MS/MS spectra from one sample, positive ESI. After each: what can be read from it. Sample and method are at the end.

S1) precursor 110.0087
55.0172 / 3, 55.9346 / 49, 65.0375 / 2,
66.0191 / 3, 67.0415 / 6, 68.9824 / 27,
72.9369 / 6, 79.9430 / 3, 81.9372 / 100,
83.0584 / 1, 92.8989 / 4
Likely inorganic or metal-containing ion. Estimated probability 0.80.

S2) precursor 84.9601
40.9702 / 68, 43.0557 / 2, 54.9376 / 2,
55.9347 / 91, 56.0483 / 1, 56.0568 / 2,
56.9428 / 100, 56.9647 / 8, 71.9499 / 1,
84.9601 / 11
Likely inorganic or metal-containing ion. Estimated probability 0.80.

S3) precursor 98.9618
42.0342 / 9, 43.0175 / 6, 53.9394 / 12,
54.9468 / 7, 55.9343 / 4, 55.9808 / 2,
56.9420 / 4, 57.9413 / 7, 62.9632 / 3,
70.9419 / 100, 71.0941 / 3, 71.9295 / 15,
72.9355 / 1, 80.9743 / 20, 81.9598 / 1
Likely inorganic or metal-containing ion. Estimated probability 0.80.

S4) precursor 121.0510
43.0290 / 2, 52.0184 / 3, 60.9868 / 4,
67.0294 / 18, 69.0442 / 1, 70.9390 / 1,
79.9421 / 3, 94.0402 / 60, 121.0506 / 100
[M+H]+ of C5H4N4, probably Purine, c1ncc2nc[nH]c2n1. Estimated probability 0.80.
Structure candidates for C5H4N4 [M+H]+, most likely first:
Purine, c1ncc2nc[nH]c2n1, p=0.80
4-aminopyrimidine-5-carbonitrile, N#Cc1cncnc1N, p=0.04
1H-pyrrolo[2,3-d]imidazol-5-imine, N=C1C=c2[nH]cnc2=N1, p=0.03
something else, p=0.13
Annotated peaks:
121.0506: precursor
94.0402: C4H4N3+ loss of HCN
67.0294: C3H3N2+ loss of C2H2N2
52.0184: C3H2N+ loss of C2H3N3

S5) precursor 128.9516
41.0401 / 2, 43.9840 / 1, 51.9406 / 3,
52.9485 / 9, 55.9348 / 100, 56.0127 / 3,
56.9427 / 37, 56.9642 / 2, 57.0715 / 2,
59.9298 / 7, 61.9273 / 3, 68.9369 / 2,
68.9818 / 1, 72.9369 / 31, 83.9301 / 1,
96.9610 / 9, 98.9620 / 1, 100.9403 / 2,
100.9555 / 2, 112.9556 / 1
Likely inorganic or metal-containing ion. Estimated probability 0.80.

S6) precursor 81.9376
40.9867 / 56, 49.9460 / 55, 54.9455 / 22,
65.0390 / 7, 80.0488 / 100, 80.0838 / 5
Likely inorganic or metal-containing ion. This scan alone may not settle the call. Estimated probability 0.78.

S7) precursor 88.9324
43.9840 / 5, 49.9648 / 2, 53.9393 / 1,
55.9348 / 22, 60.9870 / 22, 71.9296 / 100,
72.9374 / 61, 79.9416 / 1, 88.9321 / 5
Likely inorganic or metal-containing ion. Estimated probability 0.80.

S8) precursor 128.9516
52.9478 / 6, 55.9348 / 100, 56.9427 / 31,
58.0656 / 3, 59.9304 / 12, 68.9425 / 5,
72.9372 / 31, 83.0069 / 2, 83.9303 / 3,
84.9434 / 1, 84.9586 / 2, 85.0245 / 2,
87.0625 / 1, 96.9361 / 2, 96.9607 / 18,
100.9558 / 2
Likely inorganic or metal-containing ion. Estimated probability 0.80.

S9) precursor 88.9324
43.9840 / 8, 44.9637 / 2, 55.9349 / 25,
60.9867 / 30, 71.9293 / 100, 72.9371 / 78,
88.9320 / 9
Likely inorganic or metal-containing ion. Estimated probability 0.80.

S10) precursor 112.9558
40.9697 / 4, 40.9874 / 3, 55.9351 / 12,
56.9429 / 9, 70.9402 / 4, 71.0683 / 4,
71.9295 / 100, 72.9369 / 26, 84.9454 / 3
Likely inorganic or metal-containing ion. Estimated probability 0.80.

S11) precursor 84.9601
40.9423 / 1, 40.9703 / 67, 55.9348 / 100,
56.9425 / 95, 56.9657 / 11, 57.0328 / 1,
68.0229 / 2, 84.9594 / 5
Likely inorganic or metal-containing ion. Estimated probability 0.80.

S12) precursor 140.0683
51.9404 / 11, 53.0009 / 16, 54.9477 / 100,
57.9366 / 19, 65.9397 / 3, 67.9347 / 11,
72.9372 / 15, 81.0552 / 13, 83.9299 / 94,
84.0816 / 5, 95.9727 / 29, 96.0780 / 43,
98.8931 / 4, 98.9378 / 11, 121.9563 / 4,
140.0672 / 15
Ion formula probably C5H11NNaO2+. The call may need more than this one scan. Some main peaks are unassigned, so the spectrum may be mixed.

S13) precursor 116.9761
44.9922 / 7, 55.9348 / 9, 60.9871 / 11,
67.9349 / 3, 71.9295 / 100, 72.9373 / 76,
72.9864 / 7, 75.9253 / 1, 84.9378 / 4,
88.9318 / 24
Likely inorganic or metal-containing ion. Estimated probability 0.80.

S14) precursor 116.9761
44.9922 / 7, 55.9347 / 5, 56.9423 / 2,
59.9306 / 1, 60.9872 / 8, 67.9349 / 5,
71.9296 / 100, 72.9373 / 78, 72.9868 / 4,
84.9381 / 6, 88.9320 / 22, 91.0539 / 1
Likely inorganic or metal-containing ion. Estimated probability 0.80.

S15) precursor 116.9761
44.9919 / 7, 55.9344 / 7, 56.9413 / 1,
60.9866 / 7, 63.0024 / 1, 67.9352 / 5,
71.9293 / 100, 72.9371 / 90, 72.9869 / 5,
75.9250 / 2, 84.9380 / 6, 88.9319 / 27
Likely inorganic or metal-containing ion. Estimated probability 0.80.

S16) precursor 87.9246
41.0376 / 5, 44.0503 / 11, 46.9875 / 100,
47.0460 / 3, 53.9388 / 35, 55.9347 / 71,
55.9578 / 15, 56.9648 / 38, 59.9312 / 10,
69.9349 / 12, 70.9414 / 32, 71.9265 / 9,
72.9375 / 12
Likely inorganic or metal-containing ion. Estimated probability 0.80.

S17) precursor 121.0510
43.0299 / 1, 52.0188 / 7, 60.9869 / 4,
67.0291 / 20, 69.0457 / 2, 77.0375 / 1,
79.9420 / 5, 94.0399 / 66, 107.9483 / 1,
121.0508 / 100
[M+H]+ of C5H4N4, probably Purine, c1ncc2nc[nH]c2n1. Likely class: Diazines. Estimated probability 0.80.
Structure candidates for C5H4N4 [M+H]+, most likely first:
Purine, c1ncc2nc[nH]c2n1, p=0.80
4-aminopyrimidine-5-carbonitrile, N#Cc1cncnc1N, p=0.04
1H-pyrrolo[2,3-d]imidazol-5-imine, N=C1C=c2[nH]cnc2=N1, p=0.03
something else, p=0.13
Annotated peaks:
121.0508: precursor
94.0399: C4H4N3+ loss of HCN
67.0291: C3H3N2+ loss of C2H2N2
52.0188: C3H2N+ loss of C2H3N3

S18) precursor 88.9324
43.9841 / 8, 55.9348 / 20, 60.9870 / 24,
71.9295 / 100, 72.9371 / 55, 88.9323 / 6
Likely inorganic or metal-containing ion. Estimated probability 0.80.

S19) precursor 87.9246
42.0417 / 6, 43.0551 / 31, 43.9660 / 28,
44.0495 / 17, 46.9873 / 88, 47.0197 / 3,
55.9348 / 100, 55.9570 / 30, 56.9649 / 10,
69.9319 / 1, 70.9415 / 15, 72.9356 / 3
Likely inorganic or metal-containing ion. Estimated probability 0.80.

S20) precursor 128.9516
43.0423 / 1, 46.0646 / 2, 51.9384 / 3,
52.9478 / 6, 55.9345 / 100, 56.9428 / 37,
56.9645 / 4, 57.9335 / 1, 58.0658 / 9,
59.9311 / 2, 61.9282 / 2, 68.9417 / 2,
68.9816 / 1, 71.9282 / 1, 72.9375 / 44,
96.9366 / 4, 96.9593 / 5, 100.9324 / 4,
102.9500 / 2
Likely inorganic or metal-containing ion. Estimated probability 0.80.

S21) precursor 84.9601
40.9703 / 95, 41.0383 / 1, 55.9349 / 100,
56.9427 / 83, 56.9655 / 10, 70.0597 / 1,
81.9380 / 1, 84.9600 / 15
Likely inorganic or metal-containing ion. Estimated probability 0.80.

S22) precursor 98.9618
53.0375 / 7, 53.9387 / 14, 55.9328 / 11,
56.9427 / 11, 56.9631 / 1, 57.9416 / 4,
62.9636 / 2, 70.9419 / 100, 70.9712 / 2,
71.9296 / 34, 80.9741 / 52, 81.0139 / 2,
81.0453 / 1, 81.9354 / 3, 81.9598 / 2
Likely inorganic or metal-containing ion. Estimated probability 0.80.

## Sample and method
Organism or sample type: Homo sapiens
Instrument: 6545 Q-TOF LC/MS
Run details: dose: 15 uL injection
Title: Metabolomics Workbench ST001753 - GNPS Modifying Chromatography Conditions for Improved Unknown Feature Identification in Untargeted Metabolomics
